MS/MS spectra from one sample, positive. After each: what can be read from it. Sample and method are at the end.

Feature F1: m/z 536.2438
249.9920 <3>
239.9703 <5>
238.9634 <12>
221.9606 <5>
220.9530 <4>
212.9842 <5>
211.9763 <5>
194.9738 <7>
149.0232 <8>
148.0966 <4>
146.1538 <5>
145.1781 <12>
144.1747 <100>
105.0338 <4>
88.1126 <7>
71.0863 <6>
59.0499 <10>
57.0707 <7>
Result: By mass alone: 144.1747 C9H22N+, 88.1126 C5H14N+, 71.0863 C5H11+, 59.0499 C3H7O+, 57.0707 C4H9+. Observed at 40.9 min.

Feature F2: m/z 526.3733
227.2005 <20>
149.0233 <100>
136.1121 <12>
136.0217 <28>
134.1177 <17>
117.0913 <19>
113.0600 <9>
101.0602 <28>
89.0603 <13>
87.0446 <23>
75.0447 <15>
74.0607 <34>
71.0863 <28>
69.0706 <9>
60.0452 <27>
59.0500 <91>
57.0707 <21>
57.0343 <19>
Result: By mass alone: 134.1177 C6H16NO2+, 89.0603 C4H9O2+, 87.0446 C4H7O2+, 75.0447 C3H7O2+, 74.0607 C3H8NO+, 71.0863 C5H11+, 69.0706 C5H9+, 60.0452 C2H6NO+, 59.0500 C3H7O+, 57.0707 C4H9+, 57.0343 C3H5O+. Observed at 40.9 min.

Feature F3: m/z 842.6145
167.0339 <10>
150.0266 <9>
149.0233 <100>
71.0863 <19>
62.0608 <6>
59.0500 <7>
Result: By mass alone: 71.0863 C5H11+, 62.0608 C2H8NO+, 59.0500 C3H7O+. Observed at 40.9 min.

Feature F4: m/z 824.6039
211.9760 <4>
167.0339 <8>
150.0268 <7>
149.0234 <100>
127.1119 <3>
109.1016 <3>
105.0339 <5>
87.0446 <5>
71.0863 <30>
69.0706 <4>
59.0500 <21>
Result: By mass alone: 71.0863 C5H11+, 59.0500 C3H7O+. Observed at 40.9 min.

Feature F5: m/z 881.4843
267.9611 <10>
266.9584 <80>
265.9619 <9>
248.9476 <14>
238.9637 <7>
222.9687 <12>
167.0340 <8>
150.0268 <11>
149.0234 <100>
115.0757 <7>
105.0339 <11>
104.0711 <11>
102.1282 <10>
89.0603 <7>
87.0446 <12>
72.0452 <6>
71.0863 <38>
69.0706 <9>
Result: By mass alone: 104.0711 C4H10NO2+, 102.1282 C6H16N+, 89.0603 C4H9O2+, 87.0446 C4H7O2+, 72.0452 C3H6NO+, 71.0863 C5H11+, 69.0706 C5H9+. Observed at 41.0 min.

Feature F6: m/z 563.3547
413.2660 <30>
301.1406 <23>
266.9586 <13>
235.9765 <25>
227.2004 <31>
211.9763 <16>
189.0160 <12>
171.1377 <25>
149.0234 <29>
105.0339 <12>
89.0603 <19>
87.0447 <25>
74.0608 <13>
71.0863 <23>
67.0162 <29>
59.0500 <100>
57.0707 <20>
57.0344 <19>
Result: By mass alone: 89.0603 C4H9O2+, 87.0447 C4H7O2+, 74.0608 C3H8NO+, 71.0863 C5H11+, 59.0500 C3H7O+, 57.0707 C4H9+, 57.0344 C3H5O+. Possible markers: 89.0603 (polyethylene glycol unit). Observed at 41.0 min.

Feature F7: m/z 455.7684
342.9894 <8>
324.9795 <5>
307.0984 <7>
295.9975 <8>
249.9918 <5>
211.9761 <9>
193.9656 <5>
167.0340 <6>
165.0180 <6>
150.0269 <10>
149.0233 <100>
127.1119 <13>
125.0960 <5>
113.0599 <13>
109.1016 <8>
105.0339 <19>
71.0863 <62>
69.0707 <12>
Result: By mass alone: 71.0863 C5H11+, 69.0707 C5H9+. Observed at 41.0 min.

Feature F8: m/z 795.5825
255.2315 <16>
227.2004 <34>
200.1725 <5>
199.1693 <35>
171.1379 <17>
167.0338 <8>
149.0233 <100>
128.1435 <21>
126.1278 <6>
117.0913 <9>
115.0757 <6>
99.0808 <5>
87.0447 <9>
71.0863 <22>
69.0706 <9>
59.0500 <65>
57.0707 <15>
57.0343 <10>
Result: By mass alone: 128.1435 C8H18N+, 126.1278 C8H16N+, 87.0447 C4H7O2+, 71.0863 C5H11+, 69.0706 C5H9+, 59.0500 C3H7O+, 57.0707 C4H9+, 57.0343 C3H5O+. Observed at 41.0 min.

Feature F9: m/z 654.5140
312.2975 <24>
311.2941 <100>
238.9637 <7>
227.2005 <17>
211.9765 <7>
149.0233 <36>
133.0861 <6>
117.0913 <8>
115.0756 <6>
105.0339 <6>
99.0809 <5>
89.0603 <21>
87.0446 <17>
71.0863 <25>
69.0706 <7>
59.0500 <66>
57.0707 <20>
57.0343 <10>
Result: Tentative composition C34H72NO10+. Estimated probability 0.66. Observed at 41.0 min.
Structure candidates for C34H68O10 [M+NH4]+, most likely first: 38% CCCCCCCCCCCCCCCCCC(=O)OCCOCCOCCOCCOCCOCCOCCOCCO | 5% CC(C)CCCCCCCCCCCCCCC(=O)OCCOCCOCCOCCOCCOCCOCCOCCO | 4% CCCCCCCCCCCC(=O)OCCOCCOCCOCCOCCOCCOCCOCCOCCCCCC | 53% other
Peaks: m/z 311.2941 C20H39O2+ | m/z 227.2005 C14H27O2+ | m/z 117.0913 C6H13O2+ | m/z 115.0756 C6H11O2+ | m/z 105.0339 C7H5O+ | m/z 99.0809 C6H11O+ | m/z 87.0446 C4H7O2+ | m/z 71.0863 C5H11+ | m/z 69.0706 C5H9+ | m/z 59.0500 C3H7O+ | m/z 57.0707 C4H9+ | m/z 57.0343 C3H5O+

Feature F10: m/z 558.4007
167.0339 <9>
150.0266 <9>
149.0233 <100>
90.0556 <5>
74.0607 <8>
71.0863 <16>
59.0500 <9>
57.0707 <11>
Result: By mass alone: 74.0607 C3H8NO+, 71.0863 C5H11+, 59.0500 C3H7O+, 57.0707 C4H9+. Observed at 41.0 min.

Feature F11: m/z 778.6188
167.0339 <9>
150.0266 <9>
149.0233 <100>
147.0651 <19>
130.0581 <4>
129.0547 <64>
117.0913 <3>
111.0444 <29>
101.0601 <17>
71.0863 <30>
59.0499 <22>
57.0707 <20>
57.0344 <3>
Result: By mass alone: 71.0863 C5H11+, 59.0499 C3H7O+, 57.0707 C4H9+. Observed at 41.0 min.

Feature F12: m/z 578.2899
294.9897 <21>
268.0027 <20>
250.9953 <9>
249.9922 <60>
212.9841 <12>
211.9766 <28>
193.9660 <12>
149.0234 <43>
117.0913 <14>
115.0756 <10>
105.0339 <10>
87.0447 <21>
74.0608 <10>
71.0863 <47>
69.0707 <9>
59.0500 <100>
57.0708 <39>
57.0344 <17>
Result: By mass alone: 87.0447 C4H7O2+, 74.0608 C3H8NO+, 71.0863 C5H11+, 69.0707 C5H9+, 59.0500 C3H7O+, 57.0708 C4H9+, 57.0344 C3H5O+. Observed at 41.1 min.

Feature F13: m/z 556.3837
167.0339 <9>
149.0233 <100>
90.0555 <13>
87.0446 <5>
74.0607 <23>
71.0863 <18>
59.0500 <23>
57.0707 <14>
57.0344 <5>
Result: By mass alone: 90.0555 C3H8NO2+, 87.0446 C4H7O2+, 74.0607 C3H8NO+, 71.0863 C5H11+, 59.0500 C3H7O+, 57.0707 C4H9+, 57.0344 C3H5O+. Observed at 41.1 min.

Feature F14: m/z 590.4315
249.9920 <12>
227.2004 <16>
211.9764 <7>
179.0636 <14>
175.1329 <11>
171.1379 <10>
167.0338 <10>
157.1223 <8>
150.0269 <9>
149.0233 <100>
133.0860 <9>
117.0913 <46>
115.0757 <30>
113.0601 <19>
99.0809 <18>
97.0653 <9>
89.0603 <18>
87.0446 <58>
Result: By mass alone: 89.0603 C4H9O2+, 87.0446 C4H7O2+. Possible markers: 89.0603 (polyethylene glycol unit). Observed at 41.1 min.

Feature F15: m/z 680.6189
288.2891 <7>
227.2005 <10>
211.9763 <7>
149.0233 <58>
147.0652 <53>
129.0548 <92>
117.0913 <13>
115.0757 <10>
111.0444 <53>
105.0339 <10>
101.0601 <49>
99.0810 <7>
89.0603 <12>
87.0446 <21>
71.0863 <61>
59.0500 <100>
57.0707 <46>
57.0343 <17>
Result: Formula candidates: C42H82NO5+, score 0.63. The first would be C42H78O5 as [M+NH4]+. Under C42H82NO5+: peaks explained: 288.2891 C17H38NO2+, 227.2005 C14H27O2+, 147.0652 C6H11O4+, 129.0548 C6H9O3+, 117.0913 C6H13O2+, 115.0757 C6H11O2+, 111.0444 C6H7O2+, 105.0339 C7H5O+, 101.0601 C5H9O2+, 99.0810 C6H11O+, 87.0446 C4H7O2+, 71.0863 C5H11+, 59.0500 C3H7O+, 57.0707 C4H9+, 57.0343 C3H5O+. Observed at 41.1 min.

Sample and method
Species: Theonella swinhoei
Mass spectrometer: Q Exactive
Study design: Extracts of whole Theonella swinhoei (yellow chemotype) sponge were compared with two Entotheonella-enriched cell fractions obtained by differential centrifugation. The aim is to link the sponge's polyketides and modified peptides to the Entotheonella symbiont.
Strain: yellow chemotype
Dataset: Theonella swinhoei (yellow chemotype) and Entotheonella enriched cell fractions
